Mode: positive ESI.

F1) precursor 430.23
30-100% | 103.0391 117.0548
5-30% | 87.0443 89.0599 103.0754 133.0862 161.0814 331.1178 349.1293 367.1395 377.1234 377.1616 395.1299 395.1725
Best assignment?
Fragments with one fitting formula: 161.0814 C7H13O4+, 133.0862 C6H13O3+, 117.0548 C5H9O3+, 103.0754 C5H11O2+, 103.0391 C4H7O3+, 89.0599 C4H9O2+, 87.0443 C4H7O2+. tR 4.5 min.

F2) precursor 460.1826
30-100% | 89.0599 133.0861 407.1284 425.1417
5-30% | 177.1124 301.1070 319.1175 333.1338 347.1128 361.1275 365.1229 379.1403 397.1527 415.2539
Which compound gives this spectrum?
Fragments with one fitting formula: 133.0861 C6H13O3+, 89.0599 C4H9O2+. tR 4.5 min.

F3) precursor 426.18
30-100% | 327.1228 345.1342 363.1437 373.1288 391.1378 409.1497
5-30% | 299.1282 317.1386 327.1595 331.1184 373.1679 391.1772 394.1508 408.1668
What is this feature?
No annotation. tR 4.5 min.

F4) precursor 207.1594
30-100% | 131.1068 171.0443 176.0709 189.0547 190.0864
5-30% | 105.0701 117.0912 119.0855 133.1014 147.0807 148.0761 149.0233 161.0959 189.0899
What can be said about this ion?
Fragments with one fitting formula: 131.1068 C7H15O2+, 117.0912 C6H13O2+. tR 4.5 min.

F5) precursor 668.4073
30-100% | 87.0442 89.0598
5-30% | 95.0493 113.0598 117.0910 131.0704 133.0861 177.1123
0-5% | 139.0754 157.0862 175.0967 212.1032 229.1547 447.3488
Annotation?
Fragments with one fitting formula: 133.0861 C6H13O3+, 131.0704 C6H11O3+, 117.0910 C6H13O2+, 113.0598 C6H9O2+, 95.0493 C6H7O+, 89.0598 C4H9O2+, 87.0442 C4H7O2+. tR 4.5 min.

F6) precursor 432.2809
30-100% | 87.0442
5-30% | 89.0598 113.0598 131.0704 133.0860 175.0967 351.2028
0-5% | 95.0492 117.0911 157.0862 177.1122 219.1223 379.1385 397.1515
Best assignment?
Fragments with one fitting formula: 133.0860 C6H13O3+, 131.0704 C6H11O3+, 113.0598 C6H9O2+, 89.0598 C4H9O2+, 87.0442 C4H7O2+. tR 4.5 min.

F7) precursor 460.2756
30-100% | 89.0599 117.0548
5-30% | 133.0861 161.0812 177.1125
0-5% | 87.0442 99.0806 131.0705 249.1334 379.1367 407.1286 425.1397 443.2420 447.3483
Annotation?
Fragments with one fitting formula: 161.0812 C7H13O4+, 133.0861 C6H13O3+, 117.0548 C5H9O3+, 89.0599 C4H9O2+. tR 4.6 min.

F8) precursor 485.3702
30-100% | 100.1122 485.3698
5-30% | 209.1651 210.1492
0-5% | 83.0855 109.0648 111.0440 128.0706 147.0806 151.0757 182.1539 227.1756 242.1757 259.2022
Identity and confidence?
Fragments with one fitting formula: 151.0757 C9H11O2+, 128.0706 C6H10NO2+, 111.0440 C6H7O2+, 109.0648 C7H9O+, 100.1122 C6H14N+, 83.0855 C6H11+. tR 4.6 min.

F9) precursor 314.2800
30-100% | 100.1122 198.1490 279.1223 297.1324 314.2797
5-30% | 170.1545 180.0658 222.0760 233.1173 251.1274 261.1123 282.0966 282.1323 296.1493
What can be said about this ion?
Fragments with one fitting formula: 170.1545 C10H20NO+, 100.1122 C6H14N+. tR 4.6 min.

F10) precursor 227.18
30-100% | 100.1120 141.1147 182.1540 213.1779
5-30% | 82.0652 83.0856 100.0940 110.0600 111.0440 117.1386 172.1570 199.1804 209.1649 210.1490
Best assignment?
Fragments with one fitting formula: 83.0856 C6H11+. tR 4.6 min.

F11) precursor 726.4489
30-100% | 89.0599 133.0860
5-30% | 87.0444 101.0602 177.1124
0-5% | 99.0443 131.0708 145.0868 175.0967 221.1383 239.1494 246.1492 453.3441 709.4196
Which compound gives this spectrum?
Fragments with one fitting formula: 133.0860 C6H13O3+, 101.0602 C5H9O2+, 89.0599 C4H9O2+, 87.0444 C4H7O2+. tR 4.6 min.

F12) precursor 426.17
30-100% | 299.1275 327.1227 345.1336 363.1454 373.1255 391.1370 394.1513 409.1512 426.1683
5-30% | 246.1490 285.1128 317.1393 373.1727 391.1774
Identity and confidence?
No confident match or formula. tR 4.6 min.

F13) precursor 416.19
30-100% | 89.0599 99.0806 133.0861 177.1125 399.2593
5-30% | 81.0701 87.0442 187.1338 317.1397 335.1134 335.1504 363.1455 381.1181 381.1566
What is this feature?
Fragments with one fitting formula: 133.0861 C6H13O3+, 99.0806 C6H11O+, 89.0599 C4H9O2+, 87.0442 C4H7O2+, 81.0701 C6H9+. tR 4.7 min.

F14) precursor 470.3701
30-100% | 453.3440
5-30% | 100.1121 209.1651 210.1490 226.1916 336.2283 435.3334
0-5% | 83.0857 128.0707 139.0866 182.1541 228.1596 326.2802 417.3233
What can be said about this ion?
Fragments with one fitting formula: 100.1121 C6H14N+. tR 4.7 min.

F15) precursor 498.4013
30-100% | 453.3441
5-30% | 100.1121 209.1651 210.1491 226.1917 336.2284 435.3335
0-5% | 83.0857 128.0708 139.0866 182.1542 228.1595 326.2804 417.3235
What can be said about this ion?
Fragments with one fitting formula: 100.1121 C6H14N+. tR 4.7 min.

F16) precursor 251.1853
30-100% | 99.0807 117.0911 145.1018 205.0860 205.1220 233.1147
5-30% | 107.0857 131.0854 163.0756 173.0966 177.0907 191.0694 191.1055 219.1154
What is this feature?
Fragments with one fitting formula: 117.0911 C6H13O2+. tR 4.7 min.

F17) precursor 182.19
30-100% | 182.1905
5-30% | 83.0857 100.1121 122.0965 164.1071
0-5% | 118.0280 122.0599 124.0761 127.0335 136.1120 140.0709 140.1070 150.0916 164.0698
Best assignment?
Fragments with one fitting formula: 100.1121 C6H14N+, 83.0857 C6H11+. tR 4.7 min.

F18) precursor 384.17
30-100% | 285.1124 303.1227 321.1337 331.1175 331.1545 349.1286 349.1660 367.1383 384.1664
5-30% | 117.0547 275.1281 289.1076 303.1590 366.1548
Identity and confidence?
Reads as metal adduct ion. tR 4.7 min.

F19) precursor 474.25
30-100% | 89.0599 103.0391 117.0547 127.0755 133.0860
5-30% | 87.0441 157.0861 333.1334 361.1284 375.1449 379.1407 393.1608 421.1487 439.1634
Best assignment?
Fragments with one fitting formula: 157.0861 C8H13O3+, 133.0860 C6H13O3+, 127.0755 C7H11O2+, 117.0547 C5H9O3+, 103.0391 C4H7O3+, 89.0599 C4H9O2+, 87.0441 C4H7O2+. tR 4.7 min.

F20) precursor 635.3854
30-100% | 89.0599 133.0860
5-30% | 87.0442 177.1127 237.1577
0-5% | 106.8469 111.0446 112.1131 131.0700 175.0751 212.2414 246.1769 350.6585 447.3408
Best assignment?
Fragments with one fitting formula: 133.0860 C6H13O3+, 89.0599 C4H9O2+, 87.0442 C4H7O2+. tR 4.7 min.

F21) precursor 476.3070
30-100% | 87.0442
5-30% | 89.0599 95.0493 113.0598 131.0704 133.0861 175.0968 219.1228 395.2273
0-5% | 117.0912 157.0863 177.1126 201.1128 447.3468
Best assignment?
Fragments with one fitting formula: 133.0861 C6H13O3+, 131.0704 C6H11O3+, 113.0598 C6H9O2+, 95.0493 C6H7O+, 89.0599 C4H9O2+, 87.0442 C4H7O2+. tR 4.7 min.

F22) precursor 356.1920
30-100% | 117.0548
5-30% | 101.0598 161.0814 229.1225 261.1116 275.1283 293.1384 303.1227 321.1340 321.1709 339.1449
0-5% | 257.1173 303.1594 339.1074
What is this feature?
Fragments with one fitting formula: 161.0814 C7H13O4+, 117.0548 C5H9O3+, 101.0598 C5H9O2+. tR 4.8 min.

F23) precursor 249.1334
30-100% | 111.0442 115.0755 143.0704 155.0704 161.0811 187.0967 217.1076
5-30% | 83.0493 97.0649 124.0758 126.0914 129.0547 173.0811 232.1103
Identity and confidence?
Fragments with one fitting formula: 173.0811 C8H13O4+, 161.0811 C7H13O4+, 143.0704 C7H11O3+, 129.0547 C6H9O3+, 126.0914 C7H12NO+, 124.0758 C7H10NO+, 115.0755 C6H11O2+, 97.0649 C6H9O+, 83.0493 C5H7O+. tR 4.8 min.

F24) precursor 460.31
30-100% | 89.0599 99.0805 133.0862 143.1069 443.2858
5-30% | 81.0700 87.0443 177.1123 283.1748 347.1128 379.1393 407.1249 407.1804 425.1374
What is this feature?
Fragments with one fitting formula: 143.1069 C8H15O2+, 133.0862 C6H13O3+, 99.0805 C6H11O+, 89.0599 C4H9O2+, 87.0443 C4H7O2+, 81.0700 C6H9+. tR 4.8 min.

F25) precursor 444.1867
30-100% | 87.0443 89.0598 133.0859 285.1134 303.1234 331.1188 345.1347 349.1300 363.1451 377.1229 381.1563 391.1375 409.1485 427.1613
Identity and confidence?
Fragments with one fitting formula: 133.0859 C6H13O3+, 89.0598 C4H9O2+, 87.0443 C4H7O2+. tR 4.8 min.

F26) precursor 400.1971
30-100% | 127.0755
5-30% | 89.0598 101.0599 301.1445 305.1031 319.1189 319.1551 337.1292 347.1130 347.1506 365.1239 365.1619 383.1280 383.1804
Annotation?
Fragments with one fitting formula: 127.0755 C7H11O2+, 101.0599 C5H9O2+, 89.0598 C4H9O2+. tR 4.8 min.

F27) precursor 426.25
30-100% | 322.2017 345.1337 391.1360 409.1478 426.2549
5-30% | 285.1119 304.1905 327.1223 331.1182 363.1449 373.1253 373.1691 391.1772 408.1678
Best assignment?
No confident match or formula. tR 4.8 min.

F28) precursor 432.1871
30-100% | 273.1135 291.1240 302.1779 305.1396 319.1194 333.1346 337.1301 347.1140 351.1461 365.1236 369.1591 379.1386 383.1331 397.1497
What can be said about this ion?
Not annotated. tR 4.8 min.

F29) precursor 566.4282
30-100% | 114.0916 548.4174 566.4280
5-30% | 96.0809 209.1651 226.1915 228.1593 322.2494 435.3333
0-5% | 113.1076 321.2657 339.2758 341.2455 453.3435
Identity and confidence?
Fragments with one fitting formula: 114.0916 C6H12NO+, 113.1076 C6H13N2+, 96.0809 C6H10N+. tR 4.8 min.

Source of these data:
Source given for the study: environmental samples
Mass spectrometer: Q Exactive
Setting: coral reef, Moorea
Material: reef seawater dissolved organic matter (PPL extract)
Extract: solid-phase extraction (PPL)
Project: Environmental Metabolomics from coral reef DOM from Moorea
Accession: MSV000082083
